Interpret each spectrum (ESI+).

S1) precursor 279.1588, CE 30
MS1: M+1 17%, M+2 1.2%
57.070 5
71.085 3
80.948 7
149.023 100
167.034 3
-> [M+H]+ of C16H22O4; best candidate, uncertain: MEHP, CCCCC(CC)COC(=O)c1ccccc1C(=O)O. Confidence 0.65. RT = 11.1 min.
Assigned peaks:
m/z 149.023 C8H5O3+
m/z 57.070 C4H9+
Chance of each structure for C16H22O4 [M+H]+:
MEHP, CCCCC(CC)COC(=O)c1ccccc1C(=O)O, p=0.65
Octyl hydrogen phthalate, CCCCCCCCOC(=O)c1ccccc1C(=O)O, p=0.04
other, p=0.31

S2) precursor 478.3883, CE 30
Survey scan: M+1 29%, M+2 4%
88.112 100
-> Tentative composition C29H52NO4+. Confidence 0.74. RT = 13.9 min.
Assigned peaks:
m/z 88.112 C5H14N+

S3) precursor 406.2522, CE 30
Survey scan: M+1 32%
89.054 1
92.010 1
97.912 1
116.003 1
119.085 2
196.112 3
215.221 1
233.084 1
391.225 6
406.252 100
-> Composition C30H32N+; not identified further. A better scan would help confirm this. RT = 13.8 min

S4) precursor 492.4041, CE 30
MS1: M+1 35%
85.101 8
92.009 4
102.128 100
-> Tentative composition C30H54NO4+. Confidence 0.71. RT = 13.8 min.
Assigned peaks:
m/z 102.128 C6H16N+
m/z 85.101 C6H13+

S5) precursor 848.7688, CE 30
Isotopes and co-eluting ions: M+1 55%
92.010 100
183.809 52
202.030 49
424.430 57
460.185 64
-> Tentative composition C53H102NO6+. RT = 14.2 min

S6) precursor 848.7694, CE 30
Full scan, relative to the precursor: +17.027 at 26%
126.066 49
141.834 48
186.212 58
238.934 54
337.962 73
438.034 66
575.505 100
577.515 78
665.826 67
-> Tentative composition C53H102NO6+. Much of the strong signal is not assigned to this ion. RT = 13.9 min

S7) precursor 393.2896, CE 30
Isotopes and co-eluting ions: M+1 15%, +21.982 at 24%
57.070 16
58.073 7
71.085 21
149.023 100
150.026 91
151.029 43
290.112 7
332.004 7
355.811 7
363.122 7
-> Low-mass fragments fit 71.085 C5H11+, 57.070 C4H9+. RT = 13.8 min

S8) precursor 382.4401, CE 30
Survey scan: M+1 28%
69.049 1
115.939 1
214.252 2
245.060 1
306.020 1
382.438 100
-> Tentatively Didodecyl-dimethylammonium, CCCCCCCCCCCC[N+](C)(C)CCCCCCCCCCCC or a related isomer (C26H56N, [M]+). RT = 11.7 min

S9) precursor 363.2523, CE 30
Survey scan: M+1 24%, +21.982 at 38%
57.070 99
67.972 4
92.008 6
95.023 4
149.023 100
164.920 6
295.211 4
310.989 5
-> Ion C22H35O4+, likely [M+H]+ of C22H34O4; structure open. Likely class: Benzene and substituted derivatives. Confidence 0.71. RT = 13.9 min.
Assigned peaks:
m/z 149.023 C8H5O3+
m/z 57.070 C4H9+
Chance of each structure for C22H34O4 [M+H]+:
Diisoheptyl phthalate, CC(C)CCCCOC(=O)c1ccccc1C(=O)OCCCCC(C)C, p=0.23
Diheptyl phthalate, CCCCCCCOC(=O)c1ccccc1C(=O)OCCCCCCC, p=0.18
other, p=0.59

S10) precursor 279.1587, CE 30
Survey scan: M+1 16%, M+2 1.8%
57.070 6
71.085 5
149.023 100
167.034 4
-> [M+H]+ of C16H22O4; best candidate, uncertain: MEHP, CCCCC(CC)COC(=O)c1ccccc1C(=O)O. Confidence 0.66. RT = 13.8 min.
Assigned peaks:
m/z 149.023 C8H5O3+
m/z 71.085 C5H11+
m/z 57.070 C4H9+
Chance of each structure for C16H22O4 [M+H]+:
MEHP, CCCCC(CC)COC(=O)c1ccccc1C(=O)O, p=0.66
Octyl hydrogen phthalate, CCCCCCCCOC(=O)c1ccccc1C(=O)O, p=0.04
other, p=0.30

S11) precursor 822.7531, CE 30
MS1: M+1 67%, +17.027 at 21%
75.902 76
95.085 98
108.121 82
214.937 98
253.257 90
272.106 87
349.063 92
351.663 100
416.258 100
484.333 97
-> Tentative composition C51H100NO6+. Much of the strong signal is not assigned to this ion. RT = 12.5 min

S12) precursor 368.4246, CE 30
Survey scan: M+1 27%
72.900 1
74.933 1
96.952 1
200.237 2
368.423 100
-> Tentative composition C25H54N+. RT = 12.5 min

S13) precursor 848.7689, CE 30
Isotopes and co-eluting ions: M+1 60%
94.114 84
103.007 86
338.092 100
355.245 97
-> Tentative composition C53H102NO6+. RT = 13.4 min

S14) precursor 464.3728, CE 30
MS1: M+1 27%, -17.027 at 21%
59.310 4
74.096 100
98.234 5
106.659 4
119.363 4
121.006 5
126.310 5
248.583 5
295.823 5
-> Tentative composition C28H50NO4+. Confidence 0.52. RT = 12.8 min.
Assigned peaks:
m/z 74.096 C4H12N+

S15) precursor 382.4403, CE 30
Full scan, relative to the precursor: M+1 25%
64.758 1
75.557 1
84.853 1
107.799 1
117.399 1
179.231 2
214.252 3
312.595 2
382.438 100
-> Composition C26H56N+; not identified further. A better scan would help confirm this. RT = 11.6 min

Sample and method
Species: Mus musculus
Mass spectrometer: Thermo Q Exactive Orbitrap
Preparation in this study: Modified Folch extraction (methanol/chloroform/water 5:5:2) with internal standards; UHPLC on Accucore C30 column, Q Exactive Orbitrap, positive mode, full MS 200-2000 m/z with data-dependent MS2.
Time: 96 h
Strain: 3T3-L1
Dose: 100 uM
Material: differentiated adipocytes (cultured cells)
Cobalamin: 500 nM
Genotype: Bckdha knockout
Treatment: iso-FA 16:0[D7] tracer
Study: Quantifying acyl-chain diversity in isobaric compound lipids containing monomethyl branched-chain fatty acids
